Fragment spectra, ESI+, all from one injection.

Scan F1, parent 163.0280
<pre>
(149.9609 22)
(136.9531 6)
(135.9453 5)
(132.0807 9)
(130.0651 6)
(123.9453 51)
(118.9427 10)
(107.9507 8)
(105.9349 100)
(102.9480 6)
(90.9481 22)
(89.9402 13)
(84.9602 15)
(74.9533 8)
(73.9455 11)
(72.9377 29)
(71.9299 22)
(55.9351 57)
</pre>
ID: Likely inorganic or metal-containing ion. The spectrum may be mixed. It comes off at 2.4 min. Energy setting: 40.

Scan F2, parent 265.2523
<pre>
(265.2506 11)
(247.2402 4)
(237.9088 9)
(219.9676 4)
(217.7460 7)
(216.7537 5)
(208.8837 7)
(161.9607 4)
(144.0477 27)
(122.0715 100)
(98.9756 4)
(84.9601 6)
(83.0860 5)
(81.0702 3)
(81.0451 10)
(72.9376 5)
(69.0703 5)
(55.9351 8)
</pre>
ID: Tentative composition C18H33O+. Another ion of the same compound would help confirm this. The spectrum may be mixed. It comes off at 2.5 min. Energy setting: 40.

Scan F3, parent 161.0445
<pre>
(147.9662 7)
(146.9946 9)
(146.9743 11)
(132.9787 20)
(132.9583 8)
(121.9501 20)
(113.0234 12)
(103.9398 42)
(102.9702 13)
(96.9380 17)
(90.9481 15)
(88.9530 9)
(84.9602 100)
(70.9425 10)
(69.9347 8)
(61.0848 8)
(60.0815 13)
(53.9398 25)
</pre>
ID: Tentative composition C6H9O5+. This spectrum alone may not be enough to confirm it. Some main peaks are unassigned, so the spectrum may be mixed. The spectrum may be mixed. It comes off at 2.5 min. Energy setting: 40.

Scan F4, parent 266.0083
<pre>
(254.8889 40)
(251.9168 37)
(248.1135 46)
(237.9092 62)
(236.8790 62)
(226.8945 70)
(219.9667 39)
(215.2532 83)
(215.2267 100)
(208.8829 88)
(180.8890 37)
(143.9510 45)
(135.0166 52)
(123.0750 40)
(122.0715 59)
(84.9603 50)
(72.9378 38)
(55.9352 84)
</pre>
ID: Likely inorganic or metal-containing ion. The spectrum may be mixed. It comes off at 2.5 min. Energy setting: 40.

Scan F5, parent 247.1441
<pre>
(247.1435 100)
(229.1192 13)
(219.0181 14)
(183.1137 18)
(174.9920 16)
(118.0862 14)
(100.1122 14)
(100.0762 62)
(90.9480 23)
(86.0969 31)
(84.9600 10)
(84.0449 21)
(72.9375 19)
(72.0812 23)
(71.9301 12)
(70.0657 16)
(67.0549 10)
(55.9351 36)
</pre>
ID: Tentative composition C14H19N2O2+. The spectrum may be mixed. It comes off at 2.5 min. Energy setting: 40.

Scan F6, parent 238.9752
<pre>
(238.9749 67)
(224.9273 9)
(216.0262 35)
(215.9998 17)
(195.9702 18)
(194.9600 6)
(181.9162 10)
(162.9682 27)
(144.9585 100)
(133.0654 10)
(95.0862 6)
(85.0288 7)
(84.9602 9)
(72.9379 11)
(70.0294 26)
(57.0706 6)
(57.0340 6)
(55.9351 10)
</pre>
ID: Likely inorganic or metal-containing ion. The spectrum may be mixed. It comes off at 2.5 min. Energy setting: 40.

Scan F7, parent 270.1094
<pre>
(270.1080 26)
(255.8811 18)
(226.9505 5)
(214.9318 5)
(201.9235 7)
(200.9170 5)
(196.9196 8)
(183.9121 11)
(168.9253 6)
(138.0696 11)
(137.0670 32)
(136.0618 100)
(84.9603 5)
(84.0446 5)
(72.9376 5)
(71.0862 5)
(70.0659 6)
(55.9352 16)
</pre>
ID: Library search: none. No formula scored well. By mass alone: 71.0862 C5H11+, 70.0659 C4H8N+. It comes off at 2.5 min. Energy setting: 40.

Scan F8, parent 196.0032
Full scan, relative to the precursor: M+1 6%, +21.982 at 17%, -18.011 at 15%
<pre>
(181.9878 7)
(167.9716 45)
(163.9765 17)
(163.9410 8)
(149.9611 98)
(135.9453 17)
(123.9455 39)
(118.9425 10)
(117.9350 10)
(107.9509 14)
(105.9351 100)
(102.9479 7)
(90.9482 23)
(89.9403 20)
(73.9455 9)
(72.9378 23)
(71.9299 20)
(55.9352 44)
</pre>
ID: Likely inorganic or metal-containing ion. It comes off at 2.5 min. Energy setting: 40.

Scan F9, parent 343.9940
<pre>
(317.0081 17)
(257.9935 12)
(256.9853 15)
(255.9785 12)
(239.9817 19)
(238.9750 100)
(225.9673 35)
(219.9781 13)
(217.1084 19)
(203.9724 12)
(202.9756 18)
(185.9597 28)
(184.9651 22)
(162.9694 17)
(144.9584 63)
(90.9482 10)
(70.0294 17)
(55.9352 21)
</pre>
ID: Likely inorganic or metal-containing ion. It comes off at 2.5 min. Energy setting: 40.

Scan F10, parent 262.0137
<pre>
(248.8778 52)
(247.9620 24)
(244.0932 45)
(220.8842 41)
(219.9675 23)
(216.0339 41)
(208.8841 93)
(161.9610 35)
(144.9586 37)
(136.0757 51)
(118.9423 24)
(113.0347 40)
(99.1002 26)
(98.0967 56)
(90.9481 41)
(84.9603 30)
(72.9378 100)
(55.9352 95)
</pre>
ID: Likely inorganic or metal-containing ion. The spectrum may be mixed. It comes off at 2.5 min. Energy setting: 40.

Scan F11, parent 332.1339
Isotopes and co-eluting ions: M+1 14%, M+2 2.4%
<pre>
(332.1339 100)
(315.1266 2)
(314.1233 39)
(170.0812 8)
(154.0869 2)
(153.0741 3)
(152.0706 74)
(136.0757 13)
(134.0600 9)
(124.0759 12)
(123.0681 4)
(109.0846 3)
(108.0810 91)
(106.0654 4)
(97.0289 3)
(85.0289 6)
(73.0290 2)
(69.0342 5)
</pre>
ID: [M+H]+ of C14H21NO8; a weak lead is Pyridoxine + O-Hex, Cc1ncc(COC2OC(CO)C(O)C(O)C2O)c(CO)c1O or something close to it. It comes off at 2.5 min. Energy setting: 40.
Structure candidates for C14H21NO8 [M+H]+, most likely first: 24% Pyridoxine + O-Hex, Cc1ncc(COC2OC(CO)C(O)C(O)C2O)c(CO)c1O; 6% Cc1ncc(COCC2OC(O)C(O)C(O)C2O)c(CO)c1O; 4% Cc1ncc(COC2(CO)OC(CO)C(O)C2O)c(CO)c1O; 66% other
Annotated peaks: 69.0342: C4H5O+; 85.0289: C4H5O2+; 106.0654: C7H8N+; 108.0810: C7H10N+; 124.0759: C7H10NO+; 134.0600: C8H8NO+; 136.0757: C8H10NO+; 152.0706: C8H10NO2+; 170.0812: C8H12NO3+; 314.1233: C14H20NO7+ loss of H2O; 332.1339: C14H22NO8+ precursor

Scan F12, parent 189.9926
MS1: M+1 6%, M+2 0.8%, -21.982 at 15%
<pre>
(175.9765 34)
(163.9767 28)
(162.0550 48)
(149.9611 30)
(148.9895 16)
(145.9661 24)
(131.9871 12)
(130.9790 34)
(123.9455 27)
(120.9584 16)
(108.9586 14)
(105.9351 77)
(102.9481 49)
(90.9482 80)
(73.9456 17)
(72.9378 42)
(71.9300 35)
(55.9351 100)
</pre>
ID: Likely inorganic or metal-containing ion. It comes off at 2.5 min. Energy setting: 40.

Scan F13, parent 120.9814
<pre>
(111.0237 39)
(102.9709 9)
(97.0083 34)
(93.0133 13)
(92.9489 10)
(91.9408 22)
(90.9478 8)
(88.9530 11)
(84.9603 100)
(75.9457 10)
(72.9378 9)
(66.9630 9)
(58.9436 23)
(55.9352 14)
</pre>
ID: Likely inorganic or metal-containing ion. The spectrum may be mixed. It comes off at 2.5 min. Energy setting: 40.

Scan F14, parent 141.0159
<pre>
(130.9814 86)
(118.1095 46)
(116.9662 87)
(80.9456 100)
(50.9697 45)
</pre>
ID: Likely inorganic or metal-containing ion. The spectrum may be mixed. It comes off at 2.5 min. Energy setting: 40.

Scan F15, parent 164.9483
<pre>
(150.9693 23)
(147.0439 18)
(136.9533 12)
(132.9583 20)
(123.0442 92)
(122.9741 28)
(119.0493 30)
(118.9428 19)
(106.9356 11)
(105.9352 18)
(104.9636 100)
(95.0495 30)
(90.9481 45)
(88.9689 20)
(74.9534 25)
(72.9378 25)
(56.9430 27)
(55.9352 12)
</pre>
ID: Likely inorganic or metal-containing ion. The spectrum may be mixed. It comes off at 2.5 min. Energy setting: 40.

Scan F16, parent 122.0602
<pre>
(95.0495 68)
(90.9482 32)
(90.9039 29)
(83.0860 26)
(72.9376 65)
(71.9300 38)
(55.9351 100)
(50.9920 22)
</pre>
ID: The ion is C7H8NO+. This scan alone may not settle the call. Some main peaks are unassigned, so the spectrum may be mixed. The spectrum may be mixed. It comes off at 2.5 min. Energy setting: 40.

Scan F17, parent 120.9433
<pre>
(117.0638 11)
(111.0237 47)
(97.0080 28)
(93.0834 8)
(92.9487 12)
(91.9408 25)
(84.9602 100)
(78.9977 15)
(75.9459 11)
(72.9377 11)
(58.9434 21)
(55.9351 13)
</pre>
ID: Likely inorganic or metal-containing ion. The spectrum may be mixed. It comes off at 2.5 min. Energy setting: 40.

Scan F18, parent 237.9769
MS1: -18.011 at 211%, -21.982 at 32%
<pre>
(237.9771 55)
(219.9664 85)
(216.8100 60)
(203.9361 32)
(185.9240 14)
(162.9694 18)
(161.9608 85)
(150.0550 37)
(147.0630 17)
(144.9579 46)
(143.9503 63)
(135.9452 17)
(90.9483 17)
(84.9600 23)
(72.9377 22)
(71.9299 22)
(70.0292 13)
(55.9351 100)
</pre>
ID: Likely inorganic or metal-containing ion. It comes off at 2.5 min. Energy setting: 40.

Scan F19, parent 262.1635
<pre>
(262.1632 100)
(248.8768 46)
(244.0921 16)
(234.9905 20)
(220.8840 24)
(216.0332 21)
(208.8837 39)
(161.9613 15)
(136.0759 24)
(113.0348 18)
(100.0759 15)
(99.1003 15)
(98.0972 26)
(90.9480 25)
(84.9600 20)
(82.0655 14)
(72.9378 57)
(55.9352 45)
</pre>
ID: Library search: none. No formula scored well. By mass alone: 100.0759 C5H10NO+, 98.0972 C6H12N+, 82.0655 C5H8N+. The spectrum may be mixed. It comes off at 2.5 min. Energy setting: 40.

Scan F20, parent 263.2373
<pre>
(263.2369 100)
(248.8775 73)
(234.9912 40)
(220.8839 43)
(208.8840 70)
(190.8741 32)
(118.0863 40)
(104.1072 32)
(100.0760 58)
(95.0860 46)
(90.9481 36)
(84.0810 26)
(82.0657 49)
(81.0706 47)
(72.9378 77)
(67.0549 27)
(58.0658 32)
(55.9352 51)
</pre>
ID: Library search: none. No formula scored well. By mass alone: 95.0860 C7H11+, 81.0706 C6H9+, 67.0549 C5H7+, 58.0658 C3H8N+. The spectrum may be mixed. It comes off at 2.5 min. Energy setting: 40.

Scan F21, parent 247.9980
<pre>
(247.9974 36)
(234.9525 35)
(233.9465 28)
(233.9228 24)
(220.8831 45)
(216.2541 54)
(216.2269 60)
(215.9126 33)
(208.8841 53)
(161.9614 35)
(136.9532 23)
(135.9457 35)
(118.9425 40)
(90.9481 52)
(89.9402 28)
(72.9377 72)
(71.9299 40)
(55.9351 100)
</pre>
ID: Likely inorganic or metal-containing ion. The spectrum may be mixed. It comes off at 2.5 min. Energy setting: 40.

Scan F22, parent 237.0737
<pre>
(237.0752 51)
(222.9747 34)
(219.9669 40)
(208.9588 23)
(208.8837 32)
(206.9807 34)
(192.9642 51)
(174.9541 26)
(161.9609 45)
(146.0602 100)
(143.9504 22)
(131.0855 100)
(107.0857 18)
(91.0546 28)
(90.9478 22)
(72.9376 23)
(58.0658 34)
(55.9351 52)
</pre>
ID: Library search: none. No formula scored well. By mass alone: 131.0855 C10H11+, 107.0857 C8H11+, 91.0546 C7H7+, 58.0658 C3H8N+. The spectrum may be mixed. It comes off at 2.5 min. Energy setting: 40.

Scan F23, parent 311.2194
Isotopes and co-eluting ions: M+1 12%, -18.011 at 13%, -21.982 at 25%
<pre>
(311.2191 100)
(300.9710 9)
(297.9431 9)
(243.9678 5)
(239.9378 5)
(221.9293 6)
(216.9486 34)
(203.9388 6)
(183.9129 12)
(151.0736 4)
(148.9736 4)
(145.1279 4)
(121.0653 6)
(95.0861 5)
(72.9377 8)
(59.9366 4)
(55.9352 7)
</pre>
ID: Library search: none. No formula scored well. By mass alone: 95.0861 C7H11+. It comes off at 2.5 min. Energy setting: 40.

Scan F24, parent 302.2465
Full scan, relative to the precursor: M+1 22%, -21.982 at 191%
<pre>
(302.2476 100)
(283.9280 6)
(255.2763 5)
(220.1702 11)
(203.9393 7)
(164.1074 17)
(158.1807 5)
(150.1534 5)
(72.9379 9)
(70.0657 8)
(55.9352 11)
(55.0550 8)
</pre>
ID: Tentative composition C20H32NO+. This scan alone may not settle the call. It comes off at 2.5 min. Energy setting: 40.

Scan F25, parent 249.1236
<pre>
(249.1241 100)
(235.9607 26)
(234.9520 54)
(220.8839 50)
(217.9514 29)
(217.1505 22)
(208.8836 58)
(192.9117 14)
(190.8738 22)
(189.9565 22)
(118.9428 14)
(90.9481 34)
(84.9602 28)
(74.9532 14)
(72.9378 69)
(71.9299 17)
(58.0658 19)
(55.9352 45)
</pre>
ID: Likely inorganic or metal-containing ion. This scan alone may not settle the call. The spectrum may be mixed. It comes off at 2.5 min. Energy setting: 40.

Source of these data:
Organism: Triticum aestivum
Instrument: Thermo Q Exactive HF-X Orbitrap
Material: grain
Method: positive polarity, C18
Strain: Zhoumai 22
Extract: 80% methanol
Run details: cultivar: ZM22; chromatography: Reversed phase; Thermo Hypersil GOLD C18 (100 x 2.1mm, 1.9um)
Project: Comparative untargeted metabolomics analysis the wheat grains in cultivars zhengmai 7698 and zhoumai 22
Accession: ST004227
